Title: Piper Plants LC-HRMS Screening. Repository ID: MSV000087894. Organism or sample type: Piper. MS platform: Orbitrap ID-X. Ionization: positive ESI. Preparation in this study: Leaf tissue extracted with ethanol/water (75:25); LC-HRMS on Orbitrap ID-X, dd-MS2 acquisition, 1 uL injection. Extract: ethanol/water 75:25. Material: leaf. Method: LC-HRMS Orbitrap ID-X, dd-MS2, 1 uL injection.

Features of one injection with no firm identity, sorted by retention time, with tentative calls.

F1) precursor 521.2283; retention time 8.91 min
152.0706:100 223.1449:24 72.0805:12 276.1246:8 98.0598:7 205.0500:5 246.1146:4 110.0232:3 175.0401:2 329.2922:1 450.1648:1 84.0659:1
Low-mass fragments fit 152.0706 C8H10NO2+, 98.0598 C5H8NO+, 72.0805 C4H10N+.

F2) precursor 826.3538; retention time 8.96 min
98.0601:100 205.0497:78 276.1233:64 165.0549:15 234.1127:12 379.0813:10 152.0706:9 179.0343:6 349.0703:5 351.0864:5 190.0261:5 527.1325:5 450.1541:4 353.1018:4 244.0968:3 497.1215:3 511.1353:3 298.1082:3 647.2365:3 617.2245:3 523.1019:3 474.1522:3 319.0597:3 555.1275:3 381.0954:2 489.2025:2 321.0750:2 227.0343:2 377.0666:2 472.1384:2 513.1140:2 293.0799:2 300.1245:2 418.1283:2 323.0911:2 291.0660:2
Low-mass fragments fit 152.0706 C8H10NO2+, 98.0601 C5H8NO+.

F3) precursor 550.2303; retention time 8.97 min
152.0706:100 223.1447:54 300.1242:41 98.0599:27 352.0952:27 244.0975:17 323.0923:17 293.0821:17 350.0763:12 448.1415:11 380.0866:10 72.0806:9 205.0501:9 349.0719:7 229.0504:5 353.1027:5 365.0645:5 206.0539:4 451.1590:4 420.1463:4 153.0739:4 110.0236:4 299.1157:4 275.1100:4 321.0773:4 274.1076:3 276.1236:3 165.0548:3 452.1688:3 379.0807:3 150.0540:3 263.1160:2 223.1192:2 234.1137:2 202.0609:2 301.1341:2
Low-mass fragments fit 152.0706 C8H10NO2+, 98.0599 C5H8NO+, 72.0806 C4H10N+.

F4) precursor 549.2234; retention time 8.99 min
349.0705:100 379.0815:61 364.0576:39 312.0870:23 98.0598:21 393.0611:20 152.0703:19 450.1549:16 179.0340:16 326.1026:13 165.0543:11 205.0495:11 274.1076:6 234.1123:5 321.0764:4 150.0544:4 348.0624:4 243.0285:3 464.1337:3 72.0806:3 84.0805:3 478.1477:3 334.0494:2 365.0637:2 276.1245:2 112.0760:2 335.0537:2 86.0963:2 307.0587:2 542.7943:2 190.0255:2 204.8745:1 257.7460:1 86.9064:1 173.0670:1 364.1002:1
Low-mass fragments fit 152.0703 C8H10NO2+, 98.0598 C5H8NO+. Candidate ion formulas, none certain: C30H33N2O8+ 0.29.

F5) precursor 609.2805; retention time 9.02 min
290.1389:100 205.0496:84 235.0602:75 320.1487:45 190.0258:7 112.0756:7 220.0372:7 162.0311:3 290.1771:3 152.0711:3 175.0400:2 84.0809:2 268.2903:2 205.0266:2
Low-mass fragments fit 112.0756 C6H10NO+. Candidate ion formulas, none certain: C33H41N2O9+ 0.10.

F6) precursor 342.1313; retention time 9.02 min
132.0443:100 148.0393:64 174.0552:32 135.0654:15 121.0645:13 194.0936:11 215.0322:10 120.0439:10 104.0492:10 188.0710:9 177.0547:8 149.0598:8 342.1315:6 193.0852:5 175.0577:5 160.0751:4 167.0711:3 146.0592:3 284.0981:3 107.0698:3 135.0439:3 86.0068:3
Tentative composition C17H21NNaO5+. Another ion of the same compound would help confirm this. Estimated probability 0.64.

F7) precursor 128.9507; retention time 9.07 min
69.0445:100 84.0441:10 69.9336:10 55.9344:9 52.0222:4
Tentative composition C2H3Cl2O2+. The call may need more than this one scan. Much of the strong signal is not assigned to this ion.

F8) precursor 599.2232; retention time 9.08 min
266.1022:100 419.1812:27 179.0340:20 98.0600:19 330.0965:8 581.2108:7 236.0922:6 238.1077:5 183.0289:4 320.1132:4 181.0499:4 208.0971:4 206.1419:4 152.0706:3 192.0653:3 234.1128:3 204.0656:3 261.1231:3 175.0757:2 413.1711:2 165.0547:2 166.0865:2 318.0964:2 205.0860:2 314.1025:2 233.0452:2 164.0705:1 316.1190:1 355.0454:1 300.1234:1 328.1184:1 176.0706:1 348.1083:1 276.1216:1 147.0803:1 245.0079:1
Low-mass fragments fit 98.0600 C5H8NO+. Candidate ion formulas, none certain: C30H35N2O11+ 0.19.

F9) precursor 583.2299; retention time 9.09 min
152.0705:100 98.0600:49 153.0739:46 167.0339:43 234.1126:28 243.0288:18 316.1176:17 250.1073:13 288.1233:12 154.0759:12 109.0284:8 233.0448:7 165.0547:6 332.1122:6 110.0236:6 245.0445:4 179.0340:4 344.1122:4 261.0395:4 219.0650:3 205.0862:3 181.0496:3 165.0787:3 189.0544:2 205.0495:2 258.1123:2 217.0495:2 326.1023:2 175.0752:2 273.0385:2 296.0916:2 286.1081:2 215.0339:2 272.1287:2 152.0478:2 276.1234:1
Low-mass fragments fit 152.0705 C8H10NO2+, 110.0236 C5H4NO2+, 109.0284 C6H5O2+, 98.0600 C5H8NO+.

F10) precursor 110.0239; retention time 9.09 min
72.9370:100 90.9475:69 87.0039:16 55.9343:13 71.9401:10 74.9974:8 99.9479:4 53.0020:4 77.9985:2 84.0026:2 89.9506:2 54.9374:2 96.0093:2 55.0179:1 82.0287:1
Ion formula C5H4NO2+; adduct and structure open. May be an in-source fragment. Much of the strong signal is not assigned to this ion.

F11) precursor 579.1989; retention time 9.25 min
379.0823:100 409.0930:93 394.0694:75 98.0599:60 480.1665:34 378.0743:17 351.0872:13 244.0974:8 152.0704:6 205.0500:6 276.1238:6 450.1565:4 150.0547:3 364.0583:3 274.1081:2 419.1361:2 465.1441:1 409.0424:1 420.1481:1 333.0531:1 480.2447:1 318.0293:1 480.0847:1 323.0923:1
Low-mass fragments fit 152.0704 C8H10NO2+, 98.0599 C5H8NO+.

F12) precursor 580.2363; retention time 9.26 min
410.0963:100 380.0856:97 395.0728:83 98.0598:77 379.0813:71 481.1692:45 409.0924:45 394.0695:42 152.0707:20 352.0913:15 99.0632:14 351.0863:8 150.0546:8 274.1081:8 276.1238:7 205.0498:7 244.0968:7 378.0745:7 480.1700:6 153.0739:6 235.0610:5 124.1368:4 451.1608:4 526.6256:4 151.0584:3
Low-mass fragments fit 152.0707 C8H10NO2+, 98.0598 C5H8NO+.

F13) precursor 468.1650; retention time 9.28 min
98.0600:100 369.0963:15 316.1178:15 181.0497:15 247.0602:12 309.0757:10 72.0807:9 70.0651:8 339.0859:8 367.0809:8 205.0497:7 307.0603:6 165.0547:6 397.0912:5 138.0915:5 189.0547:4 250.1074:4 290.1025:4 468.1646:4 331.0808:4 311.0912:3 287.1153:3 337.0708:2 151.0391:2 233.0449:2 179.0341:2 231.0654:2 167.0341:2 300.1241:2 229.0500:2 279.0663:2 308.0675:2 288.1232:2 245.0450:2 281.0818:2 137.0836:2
Likely metal adduct ion. Estimated probability 0.57.

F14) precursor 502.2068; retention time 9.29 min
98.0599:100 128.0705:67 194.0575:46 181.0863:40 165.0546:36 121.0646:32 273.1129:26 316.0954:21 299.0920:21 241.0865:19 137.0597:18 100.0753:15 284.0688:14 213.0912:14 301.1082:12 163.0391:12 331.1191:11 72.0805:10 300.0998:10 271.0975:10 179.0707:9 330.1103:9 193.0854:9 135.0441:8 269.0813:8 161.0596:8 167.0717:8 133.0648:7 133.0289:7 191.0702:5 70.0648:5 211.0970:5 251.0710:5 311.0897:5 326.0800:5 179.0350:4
Low-mass fragments fit 128.0705 C6H10NO2+, 121.0646 C8H9O+, 100.0753 C5H10NO+, 98.0599 C5H8NO+, 72.0805 C4H10N+.

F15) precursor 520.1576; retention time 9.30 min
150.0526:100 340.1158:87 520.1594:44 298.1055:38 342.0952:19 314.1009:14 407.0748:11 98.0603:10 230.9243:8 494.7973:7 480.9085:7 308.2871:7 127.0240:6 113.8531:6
Low-mass fragments fit 98.0603 C5H8NO+. Candidate ion formulas, none certain: C26H27NNaO9+ 0.35.
